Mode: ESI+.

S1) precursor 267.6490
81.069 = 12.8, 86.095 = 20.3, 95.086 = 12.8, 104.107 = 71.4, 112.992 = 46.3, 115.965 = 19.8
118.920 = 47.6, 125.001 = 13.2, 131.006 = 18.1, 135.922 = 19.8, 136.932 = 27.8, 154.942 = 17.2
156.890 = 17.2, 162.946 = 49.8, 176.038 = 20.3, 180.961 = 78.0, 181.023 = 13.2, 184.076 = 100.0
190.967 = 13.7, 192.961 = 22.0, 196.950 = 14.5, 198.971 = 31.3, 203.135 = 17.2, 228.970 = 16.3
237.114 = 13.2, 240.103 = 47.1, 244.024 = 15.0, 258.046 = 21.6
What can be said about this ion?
Formula: undetermined. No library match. tR 509 s.

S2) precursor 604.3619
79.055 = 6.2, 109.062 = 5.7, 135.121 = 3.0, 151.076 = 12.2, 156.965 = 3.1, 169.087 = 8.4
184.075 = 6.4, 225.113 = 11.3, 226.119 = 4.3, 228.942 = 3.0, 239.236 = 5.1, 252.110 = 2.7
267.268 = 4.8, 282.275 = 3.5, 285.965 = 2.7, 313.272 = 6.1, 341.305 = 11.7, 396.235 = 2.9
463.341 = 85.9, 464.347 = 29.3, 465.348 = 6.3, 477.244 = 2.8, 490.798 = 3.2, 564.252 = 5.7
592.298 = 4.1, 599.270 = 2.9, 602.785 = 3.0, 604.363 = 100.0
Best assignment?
Ranked ion formulas (unconfirmed): C37H50NO6+ 0.78. Assuming C37H50NO6+: fragments: 341.305 C21H41O3+, 313.272 C19H37O3+, 267.268 C18H35O+, 239.236 C16H31O+, 225.113 C12H17O4+, 184.075 C12H10NO+, 151.076 C9H11O2+, 79.055 C6H7+. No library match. tR 558 s.

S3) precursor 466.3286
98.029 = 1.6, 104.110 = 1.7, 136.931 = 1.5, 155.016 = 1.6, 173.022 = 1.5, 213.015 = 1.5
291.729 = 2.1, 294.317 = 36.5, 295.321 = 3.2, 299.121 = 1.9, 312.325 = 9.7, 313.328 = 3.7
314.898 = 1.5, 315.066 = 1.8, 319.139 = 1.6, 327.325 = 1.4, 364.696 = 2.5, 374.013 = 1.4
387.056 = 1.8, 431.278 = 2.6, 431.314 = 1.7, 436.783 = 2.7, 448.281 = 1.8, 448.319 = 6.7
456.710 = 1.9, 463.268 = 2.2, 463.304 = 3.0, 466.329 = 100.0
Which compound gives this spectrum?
The ion is C23H49NO6P+. tR 565 s.

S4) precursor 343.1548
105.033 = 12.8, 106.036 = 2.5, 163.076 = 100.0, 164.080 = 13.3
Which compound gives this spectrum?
The ion is C20H23O5+. A better scan would help confirm this. tR 525 s.

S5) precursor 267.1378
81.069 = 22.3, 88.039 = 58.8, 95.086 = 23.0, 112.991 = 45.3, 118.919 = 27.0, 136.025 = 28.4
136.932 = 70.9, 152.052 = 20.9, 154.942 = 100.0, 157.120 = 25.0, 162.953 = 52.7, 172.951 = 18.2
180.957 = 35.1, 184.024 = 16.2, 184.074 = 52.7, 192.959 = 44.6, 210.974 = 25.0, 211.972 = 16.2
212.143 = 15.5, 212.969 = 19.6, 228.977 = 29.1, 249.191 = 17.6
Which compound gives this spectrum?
Formula: undetermined. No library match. tR 507 s.

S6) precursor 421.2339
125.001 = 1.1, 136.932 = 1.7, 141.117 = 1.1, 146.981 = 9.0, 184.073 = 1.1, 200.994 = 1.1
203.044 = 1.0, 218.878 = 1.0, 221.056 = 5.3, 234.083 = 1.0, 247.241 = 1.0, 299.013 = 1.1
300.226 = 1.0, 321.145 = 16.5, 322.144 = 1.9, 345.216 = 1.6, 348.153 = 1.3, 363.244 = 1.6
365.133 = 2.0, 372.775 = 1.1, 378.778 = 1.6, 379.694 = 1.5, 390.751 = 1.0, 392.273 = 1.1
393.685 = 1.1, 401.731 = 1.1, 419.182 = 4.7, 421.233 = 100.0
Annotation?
[M+Na]+ of C18H39O7P; best candidate, uncertain: Tri(butoxyethyl)phosphate, CCCCOCCOP(=O)(OCCOCCCC)OCCOCCCC. tR 530 s.
Annotated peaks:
  421.233 = C18H39NaO7P+ (precursor)
  321.145 = C12H27NaO6P+
  203.044 = C6H13NaO4P+
  146.981 = C2H5NaO4P+
Candidates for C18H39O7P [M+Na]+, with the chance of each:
  0.61 Tri(butoxyethyl)phosphate, CCCCOCCOP(=O)(OCCOCCCC)OCCOCCCC
  0.39 other

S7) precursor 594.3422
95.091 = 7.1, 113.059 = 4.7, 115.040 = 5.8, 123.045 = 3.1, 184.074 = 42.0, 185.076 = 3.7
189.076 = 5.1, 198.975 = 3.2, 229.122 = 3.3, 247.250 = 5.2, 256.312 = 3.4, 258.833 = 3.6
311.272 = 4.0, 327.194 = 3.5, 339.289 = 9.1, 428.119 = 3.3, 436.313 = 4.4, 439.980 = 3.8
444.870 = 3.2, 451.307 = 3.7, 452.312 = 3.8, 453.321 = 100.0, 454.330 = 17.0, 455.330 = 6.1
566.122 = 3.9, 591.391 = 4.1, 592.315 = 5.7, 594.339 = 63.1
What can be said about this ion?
Tentative composition C28H53NO10P+. tR 531 s.
Annotated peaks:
  594.339 = C28H53NO10P+ (precursor)
  454.330 = C22H49NO6P+
  453.321 = C26H45O6+
  339.289 = C21H39O3+
  311.272 = C23H35+
  189.076 = C8H13O5+
  184.074 = C12H10NO+
  115.040 = C5H7O3+
  113.059 = C6H9O2+

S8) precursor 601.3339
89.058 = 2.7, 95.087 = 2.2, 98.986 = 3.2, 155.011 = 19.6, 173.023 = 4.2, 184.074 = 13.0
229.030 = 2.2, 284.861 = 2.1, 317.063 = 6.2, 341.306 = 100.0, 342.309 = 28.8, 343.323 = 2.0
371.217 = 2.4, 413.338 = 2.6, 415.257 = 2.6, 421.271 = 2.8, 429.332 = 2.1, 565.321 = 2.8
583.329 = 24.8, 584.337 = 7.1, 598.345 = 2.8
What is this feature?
Probably LPI 18:0, C27H53O12P, as [M+H]+. A better scan would help confirm this. tR 561 s.
Annotated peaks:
  341.306 = C21H41O3+

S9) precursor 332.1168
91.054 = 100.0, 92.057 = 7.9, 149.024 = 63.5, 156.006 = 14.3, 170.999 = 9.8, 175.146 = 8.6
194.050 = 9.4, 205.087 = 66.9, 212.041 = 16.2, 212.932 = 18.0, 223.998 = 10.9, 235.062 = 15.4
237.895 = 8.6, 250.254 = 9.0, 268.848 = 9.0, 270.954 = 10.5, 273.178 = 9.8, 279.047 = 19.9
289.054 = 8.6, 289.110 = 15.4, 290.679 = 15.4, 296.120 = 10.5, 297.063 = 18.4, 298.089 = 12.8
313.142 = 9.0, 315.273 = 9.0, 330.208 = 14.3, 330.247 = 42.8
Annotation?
Mass differences fit HNCO to 289.110. Formula: undetermined. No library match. tR 538 s.

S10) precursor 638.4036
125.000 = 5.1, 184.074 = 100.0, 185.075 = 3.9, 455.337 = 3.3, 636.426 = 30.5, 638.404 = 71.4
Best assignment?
A weak lead: PC 23:1;O2, C31H60NO10P, [M+H]+. tR 568 s.
Annotated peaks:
  638.404 = C31H61NO10P+ (precursor)
  184.074 = C12H10NO+
  125.000 = C2H6O4P+

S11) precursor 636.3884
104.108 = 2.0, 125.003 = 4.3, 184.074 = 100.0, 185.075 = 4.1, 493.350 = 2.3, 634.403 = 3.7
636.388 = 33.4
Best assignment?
Tentative composition C31H59NO10P+. tR 533 s.

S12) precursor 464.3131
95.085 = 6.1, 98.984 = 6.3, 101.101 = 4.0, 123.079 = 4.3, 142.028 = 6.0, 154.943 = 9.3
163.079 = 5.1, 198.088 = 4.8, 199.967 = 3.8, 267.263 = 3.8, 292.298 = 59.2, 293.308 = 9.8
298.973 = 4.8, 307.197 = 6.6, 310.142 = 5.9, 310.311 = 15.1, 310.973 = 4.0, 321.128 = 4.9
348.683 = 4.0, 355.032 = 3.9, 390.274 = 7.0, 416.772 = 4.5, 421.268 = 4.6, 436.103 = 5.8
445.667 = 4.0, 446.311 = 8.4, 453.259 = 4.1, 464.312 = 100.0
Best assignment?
A weak lead: LPE O-18:2, C23H46NO6P, [M+H]+. tR 530 s.
Annotated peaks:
  464.312 = C23H47NO6P+ (precursor)
  421.268 = C21H42O6P+ (loss of C2H5N)
  390.274 = C20H41NO4P+ (loss of C3H6O2)
  310.311 = C20H40NO+
  310.142 = C12H25NO6P+
  292.298 = C20H38N+
  198.088 = C6H17NO4P+
  123.079 = C8H11O+
  98.984 = H4O4P+
  95.085 = C7H11+

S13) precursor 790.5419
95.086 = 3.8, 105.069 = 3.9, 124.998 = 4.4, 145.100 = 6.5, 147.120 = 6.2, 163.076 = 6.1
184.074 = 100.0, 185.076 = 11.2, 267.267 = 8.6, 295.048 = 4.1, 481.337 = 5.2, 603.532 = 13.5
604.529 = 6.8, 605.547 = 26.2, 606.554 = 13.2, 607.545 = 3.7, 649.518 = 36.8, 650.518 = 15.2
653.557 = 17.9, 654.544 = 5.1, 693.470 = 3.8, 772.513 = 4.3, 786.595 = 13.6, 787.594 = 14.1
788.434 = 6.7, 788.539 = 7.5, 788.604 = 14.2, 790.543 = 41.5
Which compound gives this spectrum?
Tentative composition C45H77NO8P+. tR 539 s.
Annotated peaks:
  790.543 = C45H77NO8P+ (precursor)
  654.544 = C42H72NO4+
  649.518 = C43H69O4+
  605.547 = C39H73O4+
  604.529 = C38H70NO4+
  603.532 = C39H71O4+
  267.267 = C18H35O+
  145.100 = C11H13+
  124.998 = C2H6O4P+

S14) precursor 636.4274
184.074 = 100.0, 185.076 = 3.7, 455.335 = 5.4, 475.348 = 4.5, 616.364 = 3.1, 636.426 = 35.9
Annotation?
Likely formula C32H62NO9P ([M+H]+, ion C32H63NO9P+). tR 569 s.
Annotated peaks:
  636.426 = C32H63NO9P+ (precursor)
  455.335 = C26H47O6+
  184.074 = C12H10NO+

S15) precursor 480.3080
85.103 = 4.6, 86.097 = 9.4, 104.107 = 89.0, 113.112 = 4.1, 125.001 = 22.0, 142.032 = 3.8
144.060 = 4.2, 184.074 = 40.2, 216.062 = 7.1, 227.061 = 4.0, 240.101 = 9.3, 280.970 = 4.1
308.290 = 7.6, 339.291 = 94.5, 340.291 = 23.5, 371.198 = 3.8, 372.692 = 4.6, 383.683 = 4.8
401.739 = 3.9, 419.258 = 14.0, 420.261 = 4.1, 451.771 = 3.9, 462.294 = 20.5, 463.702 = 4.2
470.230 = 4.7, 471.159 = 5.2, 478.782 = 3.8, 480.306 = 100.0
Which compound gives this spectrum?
The ion is C23H47NO7P+. A better scan would help confirm this. tR 520 s.
Annotated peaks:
  480.306 = C23H47NO7P+ (precursor)
  462.294 = C23H45NO6P+ (loss of H2O)
  216.062 = C5H15NO6P+
  104.107 = C5H14NO+
  86.097 = C5H12N+

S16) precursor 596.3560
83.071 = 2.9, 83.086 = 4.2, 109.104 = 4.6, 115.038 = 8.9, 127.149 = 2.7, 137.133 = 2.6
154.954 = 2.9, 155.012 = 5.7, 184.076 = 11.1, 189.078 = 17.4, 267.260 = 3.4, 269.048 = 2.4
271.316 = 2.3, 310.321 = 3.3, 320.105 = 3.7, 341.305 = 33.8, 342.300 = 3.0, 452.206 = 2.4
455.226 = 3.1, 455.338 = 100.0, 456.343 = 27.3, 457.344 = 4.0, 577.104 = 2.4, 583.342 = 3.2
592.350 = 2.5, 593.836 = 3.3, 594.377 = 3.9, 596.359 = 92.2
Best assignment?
Mass differences fit C2H8NO4P to 455.338. Ranked ion formulas (unconfirmed): C28H55NO10P+ 0.17. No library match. tR 565 s.

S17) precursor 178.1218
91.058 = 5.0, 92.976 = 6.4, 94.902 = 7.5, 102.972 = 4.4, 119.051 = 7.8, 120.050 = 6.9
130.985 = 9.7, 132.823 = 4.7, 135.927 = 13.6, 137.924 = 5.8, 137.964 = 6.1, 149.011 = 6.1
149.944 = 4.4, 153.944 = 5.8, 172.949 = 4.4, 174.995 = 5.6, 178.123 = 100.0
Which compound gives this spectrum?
Tentative composition C11H16NO+. A better scan would help confirm this. tR 502 s.

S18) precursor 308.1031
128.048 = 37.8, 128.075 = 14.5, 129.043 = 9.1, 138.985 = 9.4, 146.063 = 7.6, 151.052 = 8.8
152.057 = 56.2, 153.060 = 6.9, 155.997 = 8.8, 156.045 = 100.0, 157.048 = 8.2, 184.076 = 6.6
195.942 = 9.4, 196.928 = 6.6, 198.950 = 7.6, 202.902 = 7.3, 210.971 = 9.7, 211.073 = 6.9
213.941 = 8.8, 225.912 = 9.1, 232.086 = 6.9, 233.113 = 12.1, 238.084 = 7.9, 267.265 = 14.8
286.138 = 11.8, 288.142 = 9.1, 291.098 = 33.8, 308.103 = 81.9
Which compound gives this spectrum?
Tentative composition C17H14N3O3+. tR 553 s.

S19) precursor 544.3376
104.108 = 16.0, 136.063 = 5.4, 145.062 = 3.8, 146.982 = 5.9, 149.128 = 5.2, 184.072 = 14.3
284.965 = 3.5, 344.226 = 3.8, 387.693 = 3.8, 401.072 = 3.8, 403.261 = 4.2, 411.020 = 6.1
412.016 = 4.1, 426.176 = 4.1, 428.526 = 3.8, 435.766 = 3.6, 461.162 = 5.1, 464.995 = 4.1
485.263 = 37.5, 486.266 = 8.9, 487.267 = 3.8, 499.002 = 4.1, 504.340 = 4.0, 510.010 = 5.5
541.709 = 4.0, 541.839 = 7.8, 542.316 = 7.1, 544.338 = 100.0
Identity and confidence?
Probably LPC 18:1, C26H52NO7P, as [M+Na]+. tR 523 s.

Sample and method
MS platform: maXis
Run type: pooled QC
Study: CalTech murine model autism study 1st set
